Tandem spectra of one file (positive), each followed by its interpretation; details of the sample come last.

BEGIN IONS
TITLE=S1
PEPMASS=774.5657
84.0789 9
93.0673 6
161.0801 6 C7H13O4+
184.0726 100 C5H15NO4P+
185.0735 13
256.2092 6
342.3110 8
377.2260 6
379.2673 6
387.2930 6
395.2422 6 C22H35O6+
431.3104 7
466.5325 6 C32H68N+
493.7001 7
606.6020 6
617.5172 6 C39H69O5+
630.5547 6 C37H77NO4P+
756.5508 11 C42H79NO8P+ loss of H2O
END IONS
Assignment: Likely formula C42H80NO9P ([M+H]+, ion C42H81NO9P+). Class: Glycerophospholipids. Observed at 9.7 min.

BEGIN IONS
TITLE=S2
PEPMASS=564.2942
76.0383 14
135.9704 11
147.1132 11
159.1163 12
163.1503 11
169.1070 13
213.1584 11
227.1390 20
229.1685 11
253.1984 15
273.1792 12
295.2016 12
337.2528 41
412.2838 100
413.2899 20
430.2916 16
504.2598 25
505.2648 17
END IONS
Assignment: By mass alone: 159.1163 C12H15+, 76.0383 C2H6NO2+. Observed at 5.1 min.

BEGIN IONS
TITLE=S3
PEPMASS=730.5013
108.0866 6
109.0759 14
110.0712 13
111.0722 9
137.0968 7 C9H13O+
179.1431 6 C12H19O+
184.0740 100 C5H15NO4P+
277.2203 12
295.2285 8
307.1945 6
337.2883 10
351.2499 7
573.4858 8 C37H65O4+
574.4938 9 C33H69NO4P+
589.4854 40 C37H65O5+
590.4932 24 C33H69NO5P+
591.5388 8
686.2359 16
END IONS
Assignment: Best ion formula, uncertain: C39H73NO9P+. Class: Glycerophospholipids. Observed at 9.9 min.

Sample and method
Organism listed for the study: Pseudomonas aeruginosa group
Acquired on: maXis
Setting: pH 5.5
Material: sputum culture in artificial CF medium
Dataset: WinCF pH Experiments
Tags: cystic fibrosis
